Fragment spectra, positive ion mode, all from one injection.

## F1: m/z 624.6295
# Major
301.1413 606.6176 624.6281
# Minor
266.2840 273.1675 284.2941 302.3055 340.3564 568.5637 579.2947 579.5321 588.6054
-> C40H82NO3+; most likely C40H81NO3 as [M+H]+. No structure assigned. Class: Sphingolipids. Confidence 0.96. Retention 515 s.
Annotated peaks: m/z 624.6281 C40H82NO3+ precursor; m/z 606.6176 C40H80NO2+ (loss of H2O); m/z 588.6054 C40H78NO+ (loss of 2 H2O); m/z 568.5637 C36H74NO3+ (loss of C4H8); m/z 340.3564 C22H46NO+; m/z 284.2941 C18H38NO+; m/z 266.2840 C18H36N+

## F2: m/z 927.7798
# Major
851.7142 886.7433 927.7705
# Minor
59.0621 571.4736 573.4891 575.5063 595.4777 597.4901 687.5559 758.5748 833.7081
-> Tentative composition C57H103N2O7+. Another ion of the same compound would help confirm this. Confidence 0.81. Retention 526 s.
Annotated peaks: m/z 927.7705 C57H103N2O7+ precursor; m/z 851.7142 C55H95O6+ (loss of C2H8N2O); m/z 687.5559 C43H75O6+; m/z 597.4901 C39H65O4+; m/z 573.4891 C37H65O4+; m/z 571.4736 C37H63O4+

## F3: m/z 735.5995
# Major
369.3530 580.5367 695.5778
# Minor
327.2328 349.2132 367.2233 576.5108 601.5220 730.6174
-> Ranked ion formulas (unconfirmed): C40H84N2O7P+, score 0.22. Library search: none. Retention 545 s.

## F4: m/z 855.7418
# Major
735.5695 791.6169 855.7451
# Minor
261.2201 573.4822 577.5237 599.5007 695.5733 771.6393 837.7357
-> Tentative composition C55H99O6+. This scan alone may not settle the call. Some main peaks are unassigned, so the spectrum may be mixed. Retention 546 s.

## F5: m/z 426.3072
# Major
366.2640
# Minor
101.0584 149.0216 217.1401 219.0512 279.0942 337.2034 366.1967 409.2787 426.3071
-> Mass differences fit NH3 to 409.2787. No formula scored well. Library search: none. Retention 520 s.

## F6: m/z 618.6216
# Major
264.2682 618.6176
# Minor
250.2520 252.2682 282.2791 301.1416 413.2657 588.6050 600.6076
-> Tentative composition C41H80NO2+. Confidence 0.77. Retention 517 s.
Annotated peaks: m/z 618.6176 C41H80NO2+ precursor; m/z 600.6076 C41H78NO+ (loss of H2O); m/z 588.6050 C40H78NO+ (loss of CH2O); m/z 282.2791 C18H36NO+; m/z 264.2682 C18H34N+; m/z 252.2682 C17H34N+; m/z 250.2520 C17H32N+

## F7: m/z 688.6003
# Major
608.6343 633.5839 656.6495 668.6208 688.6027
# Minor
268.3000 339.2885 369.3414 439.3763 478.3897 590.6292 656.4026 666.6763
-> Likely inorganic or metal-containing ion. Confidence 0.80. Retention 534 s.

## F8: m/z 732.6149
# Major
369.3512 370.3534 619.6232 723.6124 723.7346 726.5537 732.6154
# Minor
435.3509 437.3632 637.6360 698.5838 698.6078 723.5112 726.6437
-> Tentative composition C45H82NO6+. Retention 521 s.

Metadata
Run type: pooled QC
Method: QTOF positive mode
Study: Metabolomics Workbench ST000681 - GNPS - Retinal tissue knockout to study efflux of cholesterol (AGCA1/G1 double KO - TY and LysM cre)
